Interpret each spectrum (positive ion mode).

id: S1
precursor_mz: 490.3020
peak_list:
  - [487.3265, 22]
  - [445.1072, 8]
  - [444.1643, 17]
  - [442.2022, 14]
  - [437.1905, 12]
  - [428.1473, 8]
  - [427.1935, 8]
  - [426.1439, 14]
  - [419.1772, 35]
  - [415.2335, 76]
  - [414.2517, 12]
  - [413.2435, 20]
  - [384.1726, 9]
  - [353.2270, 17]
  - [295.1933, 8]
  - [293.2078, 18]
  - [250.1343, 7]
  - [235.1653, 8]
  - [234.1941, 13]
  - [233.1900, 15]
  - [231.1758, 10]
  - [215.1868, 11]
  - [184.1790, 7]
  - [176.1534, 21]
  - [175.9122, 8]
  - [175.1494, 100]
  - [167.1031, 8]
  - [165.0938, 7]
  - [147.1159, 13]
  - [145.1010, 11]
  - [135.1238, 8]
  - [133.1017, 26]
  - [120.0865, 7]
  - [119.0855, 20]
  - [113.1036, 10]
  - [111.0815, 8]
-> Ion formula probably C24H44NO9+. A better scan would help confirm this. RT 329 s.

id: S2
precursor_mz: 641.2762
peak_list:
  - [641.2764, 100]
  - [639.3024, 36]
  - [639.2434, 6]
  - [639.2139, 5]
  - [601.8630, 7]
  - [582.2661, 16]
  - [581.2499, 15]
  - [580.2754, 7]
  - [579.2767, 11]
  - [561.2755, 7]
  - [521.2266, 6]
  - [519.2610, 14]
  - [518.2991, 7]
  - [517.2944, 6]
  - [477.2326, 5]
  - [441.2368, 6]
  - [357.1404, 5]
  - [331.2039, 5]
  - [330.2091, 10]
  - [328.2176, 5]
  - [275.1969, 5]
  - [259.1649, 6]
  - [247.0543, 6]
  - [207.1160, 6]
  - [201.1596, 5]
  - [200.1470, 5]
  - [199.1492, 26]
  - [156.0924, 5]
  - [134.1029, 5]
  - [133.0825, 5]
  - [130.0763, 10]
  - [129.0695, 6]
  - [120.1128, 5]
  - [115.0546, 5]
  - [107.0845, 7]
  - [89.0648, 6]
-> Low-mass fragments fit 129.0695 C10H9+, 120.1128 C4H14N3O+, 115.0546 C9H7+, 107.0845 C8H11+. RT 323 s.

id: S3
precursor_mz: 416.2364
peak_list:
  - [370.1570, 5]
  - [355.2203, 4]
  - [333.1560, 4]
  - [325.2267, 5, "C21H29N2O+ (C2H5NOS lost)"]
  - [299.3280, 4]
  - [281.2132, 4]
  - [281.1366, 5, "C19H21S+"]
  - [273.2072, 4]
  - [269.1286, 6, "C16H17N2O2+"]
  - [253.0976, 6, "C15H13N2O2+"]
  - [235.2434, 4]
  - [211.0724, 4]
  - [201.1698, 4]
  - [176.1503, 20]
  - [175.9959, 4]
  - [175.1483, 100, "C13H19+"]
  - [169.1290, 6]
  - [165.1097, 4]
  - [161.1286, 5, "C7H17N2O2+"]
  - [149.1288, 4]
  - [148.1182, 5]
  - [147.1165, 12, "C11H15+"]
  - [143.0724, 4]
  - [141.0889, 6]
  - [135.1139, 7]
  - [134.0681, 4]
  - [133.0993, 17]
  - [120.0870, 8]
  - [119.0873, 15]
  - [115.0518, 4]
  - [107.0870, 4]
  - [95.0873, 5]
  - [91.0572, 8, "C4H11S+"]
  - [81.0763, 6]
  - [80.0572, 4]
  - [79.0512, 4]
-> C23H34N3O2S+; most likely C23H33N3O2S as [M+H]+. No structure assigned. RT 333 s.
Candidates for C23H33N3O2S [M+H]+, with the chance of each: 18% Cc1cc(C(C)(C)C)cc(C)c1CN1CCN(c2ccc(S(N)(=O)=O)cc2)CC1 | 82% other

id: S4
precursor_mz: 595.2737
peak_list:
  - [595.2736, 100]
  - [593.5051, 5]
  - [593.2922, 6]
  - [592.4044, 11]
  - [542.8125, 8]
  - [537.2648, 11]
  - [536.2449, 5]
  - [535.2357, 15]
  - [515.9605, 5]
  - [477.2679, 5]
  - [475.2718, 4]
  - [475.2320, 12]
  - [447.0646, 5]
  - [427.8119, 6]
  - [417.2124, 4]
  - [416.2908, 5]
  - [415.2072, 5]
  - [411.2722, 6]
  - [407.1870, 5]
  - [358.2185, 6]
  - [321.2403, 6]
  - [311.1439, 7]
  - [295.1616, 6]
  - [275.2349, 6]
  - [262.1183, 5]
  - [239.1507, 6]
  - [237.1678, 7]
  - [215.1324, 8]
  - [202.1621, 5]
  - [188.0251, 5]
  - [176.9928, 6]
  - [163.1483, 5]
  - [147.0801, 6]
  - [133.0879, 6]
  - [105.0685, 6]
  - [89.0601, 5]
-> Ion formula probably C28H44NaO12+. A better scan would help confirm this. RT 335 s.

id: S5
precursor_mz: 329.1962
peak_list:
  - [329.1948, 3, "precursor"]
  - [327.1982, 3]
  - [301.0491, 4]
  - [300.1211, 4]
  - [269.1753, 4, "C15H25O4+ (C2H4O2 lost)"]
  - [261.1161, 3]
  - [251.0453, 2]
  - [218.0609, 4]
  - [194.1686, 2]
  - [190.1675, 6]
  - [184.1676, 3]
  - [174.9905, 3]
  - [167.1445, 3]
  - [162.1042, 3]
  - [161.1283, 3]
  - [150.1406, 9]
  - [149.1320, 100, "C11H17+"]
  - [149.0861, 6]
  - [129.1031, 2]
  - [121.1016, 11, "C9H13+"]
  - [116.0660, 3]
  - [108.0872, 5]
  - [107.0868, 14]
  - [95.0815, 3]
  - [95.0468, 3]
  - [93.0676, 11]
  - [91.0555, 7]
  - [83.0887, 3]
  - [81.0693, 3]
  - [79.0559, 6]
-> Ion formula probably C17H29O6+. A better scan would help confirm this. RT 321 s.

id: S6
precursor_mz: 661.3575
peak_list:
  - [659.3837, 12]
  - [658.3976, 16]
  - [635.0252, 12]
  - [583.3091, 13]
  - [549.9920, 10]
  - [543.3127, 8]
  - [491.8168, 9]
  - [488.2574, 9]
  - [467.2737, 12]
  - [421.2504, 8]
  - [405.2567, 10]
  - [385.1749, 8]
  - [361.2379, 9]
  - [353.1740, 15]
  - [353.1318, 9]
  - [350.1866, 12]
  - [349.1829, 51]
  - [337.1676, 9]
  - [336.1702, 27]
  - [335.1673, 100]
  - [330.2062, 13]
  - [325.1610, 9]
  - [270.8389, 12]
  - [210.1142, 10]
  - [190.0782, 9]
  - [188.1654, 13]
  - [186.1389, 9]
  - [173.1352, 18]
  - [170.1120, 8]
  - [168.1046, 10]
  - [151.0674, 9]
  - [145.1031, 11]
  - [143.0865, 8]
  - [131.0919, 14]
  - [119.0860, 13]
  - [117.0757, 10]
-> Ion formula probably C36H53O11+. RT 332 s.

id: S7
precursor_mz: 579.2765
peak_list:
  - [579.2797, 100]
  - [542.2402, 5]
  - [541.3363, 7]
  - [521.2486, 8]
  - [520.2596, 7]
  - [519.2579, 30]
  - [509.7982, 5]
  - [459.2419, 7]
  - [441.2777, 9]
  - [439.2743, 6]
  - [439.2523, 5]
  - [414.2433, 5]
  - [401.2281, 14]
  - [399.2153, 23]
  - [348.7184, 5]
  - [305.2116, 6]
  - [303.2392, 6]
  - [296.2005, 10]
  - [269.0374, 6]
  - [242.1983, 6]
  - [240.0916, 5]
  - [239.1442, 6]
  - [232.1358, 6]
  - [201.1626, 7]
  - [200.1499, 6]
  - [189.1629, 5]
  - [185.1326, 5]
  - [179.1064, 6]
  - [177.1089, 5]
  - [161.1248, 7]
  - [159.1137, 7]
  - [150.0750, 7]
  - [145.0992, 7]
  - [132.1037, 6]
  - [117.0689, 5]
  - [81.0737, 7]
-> Ion formula probably C28H44NaO11+. RT 328 s.

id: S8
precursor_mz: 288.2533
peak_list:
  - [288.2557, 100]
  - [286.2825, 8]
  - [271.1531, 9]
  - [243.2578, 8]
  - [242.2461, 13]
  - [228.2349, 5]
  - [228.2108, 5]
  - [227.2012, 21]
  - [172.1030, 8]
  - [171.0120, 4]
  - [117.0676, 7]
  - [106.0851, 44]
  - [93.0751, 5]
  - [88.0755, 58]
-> Tentative formulas, best first: C16H34NO3+, score 0.85. Top candidate: [M+H]+ of C16H33NO3. Assuming C16H34NO3+: main product ions: 242.2461 C15H32NO+, 227.2012 C14H27O2+, 106.0851 C4H12NO2+, 88.0755 C4H10NO+. RT 318 s.

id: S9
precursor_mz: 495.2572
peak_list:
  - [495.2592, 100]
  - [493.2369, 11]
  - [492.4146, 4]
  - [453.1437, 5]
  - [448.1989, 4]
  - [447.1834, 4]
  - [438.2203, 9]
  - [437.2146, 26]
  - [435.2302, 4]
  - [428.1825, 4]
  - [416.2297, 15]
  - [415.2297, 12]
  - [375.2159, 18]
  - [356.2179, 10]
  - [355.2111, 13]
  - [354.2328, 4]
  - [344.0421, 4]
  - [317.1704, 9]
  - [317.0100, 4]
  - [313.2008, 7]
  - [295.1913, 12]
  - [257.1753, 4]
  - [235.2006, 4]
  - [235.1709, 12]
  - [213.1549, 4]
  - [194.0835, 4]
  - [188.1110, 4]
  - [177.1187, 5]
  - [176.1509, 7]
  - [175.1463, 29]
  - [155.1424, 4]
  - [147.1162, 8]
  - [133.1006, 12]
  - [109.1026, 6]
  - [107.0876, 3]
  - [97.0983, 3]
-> Low-mass fragments fit 147.1162 C11H15+. RT 327 s.

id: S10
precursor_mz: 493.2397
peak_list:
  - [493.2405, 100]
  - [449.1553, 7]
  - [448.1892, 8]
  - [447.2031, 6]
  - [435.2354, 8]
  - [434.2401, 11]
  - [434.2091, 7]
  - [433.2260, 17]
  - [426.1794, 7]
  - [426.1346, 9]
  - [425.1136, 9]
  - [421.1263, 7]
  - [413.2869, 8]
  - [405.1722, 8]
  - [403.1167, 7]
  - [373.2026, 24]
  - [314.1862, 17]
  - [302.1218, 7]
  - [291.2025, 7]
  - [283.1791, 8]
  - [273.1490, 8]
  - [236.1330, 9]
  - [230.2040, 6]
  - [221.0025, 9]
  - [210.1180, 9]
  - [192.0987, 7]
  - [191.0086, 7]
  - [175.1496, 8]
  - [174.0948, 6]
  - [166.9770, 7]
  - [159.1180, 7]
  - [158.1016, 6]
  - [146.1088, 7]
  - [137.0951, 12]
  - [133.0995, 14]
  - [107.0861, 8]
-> Ion formula probably C24H38NaO9+. A better scan would help confirm this. RT 319 s.

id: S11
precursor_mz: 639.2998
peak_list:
  - [639.2983, 81, "precursor"]
  - [637.2813, 17]
  - [636.3306, 15]
  - [629.0967, 12]
  - [619.3952, 11]
  - [581.2545, 40]
  - [579.2735, 32, "C28H44NaO11+ (C2H4O2 lost)"]
  - [577.2639, 12]
  - [571.8492, 13]
  - [559.2761, 59, "C27H43O12+ (C3H5NaO lost)"]
  - [521.2366, 40]
  - [519.2565, 45]
  - [440.2470, 12]
  - [439.2273, 15, "C21H36NaO8+"]
  - [401.2005, 26, "C16H33O11+"]
  - [399.2246, 17]
  - [393.1993, 12]
  - [357.1410, 19]
  - [331.1972, 17]
  - [310.2501, 16]
  - [259.1686, 51, "C17H23O2+"]
  - [199.1487, 100, "C15H19+"]
  - [199.1030, 11]
  - [185.1375, 15]
  - [173.1324, 20, "C13H17+"]
  - [171.0827, 13]
  - [159.1197, 12]
  - [157.8242, 11]
  - [157.0991, 18]
  - [155.0099, 13]
  - [145.1001, 15, "C11H13+"]
  - [143.0879, 25]
  - [133.0864, 20]
  - [129.0696, 39, "C10H9+"]
  - [105.0700, 11, "C8H9+"]
  - [89.0625, 17]
-> Ion formula probably C30H48NaO13+. A better scan would help confirm this. RT 324 s.

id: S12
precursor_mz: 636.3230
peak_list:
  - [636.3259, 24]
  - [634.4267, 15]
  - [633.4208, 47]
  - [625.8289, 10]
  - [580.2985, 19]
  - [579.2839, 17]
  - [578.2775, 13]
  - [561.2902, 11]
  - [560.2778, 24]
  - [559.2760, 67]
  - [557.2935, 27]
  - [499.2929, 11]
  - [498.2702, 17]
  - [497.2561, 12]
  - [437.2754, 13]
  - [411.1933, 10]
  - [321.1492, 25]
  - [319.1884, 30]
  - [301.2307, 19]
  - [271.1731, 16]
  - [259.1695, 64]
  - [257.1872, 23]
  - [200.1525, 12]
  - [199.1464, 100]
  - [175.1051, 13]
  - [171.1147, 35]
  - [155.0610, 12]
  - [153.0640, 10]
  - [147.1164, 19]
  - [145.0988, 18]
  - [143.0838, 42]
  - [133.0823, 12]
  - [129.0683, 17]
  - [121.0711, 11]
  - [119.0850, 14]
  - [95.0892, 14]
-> Precursor loses C2H5NO2 to 561.2902. Low-mass fragments fit 147.1164 C11H15+, 119.0850 C9H11+. RT 322 s.

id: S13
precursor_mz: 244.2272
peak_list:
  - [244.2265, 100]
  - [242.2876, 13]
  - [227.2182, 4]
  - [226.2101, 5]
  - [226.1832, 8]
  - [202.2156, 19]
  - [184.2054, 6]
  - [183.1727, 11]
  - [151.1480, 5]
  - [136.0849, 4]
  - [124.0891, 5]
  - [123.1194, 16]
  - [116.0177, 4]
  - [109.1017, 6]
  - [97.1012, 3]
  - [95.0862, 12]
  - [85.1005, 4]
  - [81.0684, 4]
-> C14H30NO2+; most likely C14H29NO2 as [M+H]+. No structure assigned. RT 325 s.

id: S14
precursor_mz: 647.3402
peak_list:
  - [644.0160, 22]
  - [640.3564, 8]
  - [635.8819, 12]
  - [610.3656, 10]
  - [591.4088, 6]
  - [559.2323, 6]
  - [529.2449, 7, "C29H37O9+"]
  - [433.2974, 12]
  - [431.0396, 6]
  - [405.2259, 10, "C23H33O6+"]
  - [375.2289, 7, "C26H31O2+"]
  - [353.1836, 14]
  - [347.2090, 7]
  - [343.1229, 9, "C12H23O11+"]
  - [337.1819, 7]
  - [336.1736, 14]
  - [335.1652, 100, "C22H23O3+"]
  - [329.2430, 7]
  - [321.1478, 17, "C21H21O3+"]
  - [278.1857, 8]
  - [271.1655, 12]
  - [261.1588, 10]
  - [229.1111, 10]
  - [225.1659, 8]
  - [219.2133, 10]
  - [185.0945, 6, "C13H13O+"]
  - [171.1140, 7]
  - [155.0051, 6]
  - [147.0483, 8]
  - [143.0697, 9, "C7H11O3+"]
  - [135.1233, 11]
  - [133.0821, 7]
  - [130.0711, 6]
  - [121.0639, 9, "C8H9O+"]
  - [117.0302, 9]
  - [94.9151, 9]
-> Ion formula probably C35H51O11+. A better scan would help confirm this. RT 320 s.

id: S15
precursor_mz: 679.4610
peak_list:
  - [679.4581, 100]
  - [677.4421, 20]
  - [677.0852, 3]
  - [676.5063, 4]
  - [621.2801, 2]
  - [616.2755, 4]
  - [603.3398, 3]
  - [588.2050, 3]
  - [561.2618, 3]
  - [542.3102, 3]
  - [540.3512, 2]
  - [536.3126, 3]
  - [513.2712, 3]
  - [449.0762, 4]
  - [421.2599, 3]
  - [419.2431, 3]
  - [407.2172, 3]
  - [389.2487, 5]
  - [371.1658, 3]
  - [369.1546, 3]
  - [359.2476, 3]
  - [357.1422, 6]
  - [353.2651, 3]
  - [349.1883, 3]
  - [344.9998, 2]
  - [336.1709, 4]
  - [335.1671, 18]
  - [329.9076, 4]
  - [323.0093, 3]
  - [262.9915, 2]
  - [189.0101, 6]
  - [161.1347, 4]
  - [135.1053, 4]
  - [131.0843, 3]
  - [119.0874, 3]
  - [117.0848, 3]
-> Ion formula probably C33H68NaO12+. This ion alone may not settle the call. RT 326 s.

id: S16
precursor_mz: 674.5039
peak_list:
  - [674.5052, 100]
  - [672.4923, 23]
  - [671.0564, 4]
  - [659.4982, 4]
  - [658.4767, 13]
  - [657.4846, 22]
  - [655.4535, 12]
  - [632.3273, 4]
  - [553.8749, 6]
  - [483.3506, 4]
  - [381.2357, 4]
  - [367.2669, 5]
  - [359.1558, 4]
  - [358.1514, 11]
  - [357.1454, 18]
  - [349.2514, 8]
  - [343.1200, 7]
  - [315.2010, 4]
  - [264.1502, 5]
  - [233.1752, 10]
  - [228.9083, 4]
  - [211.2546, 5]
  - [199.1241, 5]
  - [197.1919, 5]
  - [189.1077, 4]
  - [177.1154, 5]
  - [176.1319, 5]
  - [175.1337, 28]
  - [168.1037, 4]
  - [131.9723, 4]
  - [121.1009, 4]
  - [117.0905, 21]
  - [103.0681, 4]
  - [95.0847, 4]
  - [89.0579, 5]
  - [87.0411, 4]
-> Composition C33H72NO12+; not identified further. A better scan would help confirm this. RT 323 s.

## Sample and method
Species: Homo sapiens
Instrument: maXis
Study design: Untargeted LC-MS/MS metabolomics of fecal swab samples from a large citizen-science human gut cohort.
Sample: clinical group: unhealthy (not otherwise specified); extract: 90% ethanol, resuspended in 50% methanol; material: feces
Title: AmericanGut3K dataset
Keywords: Fecal
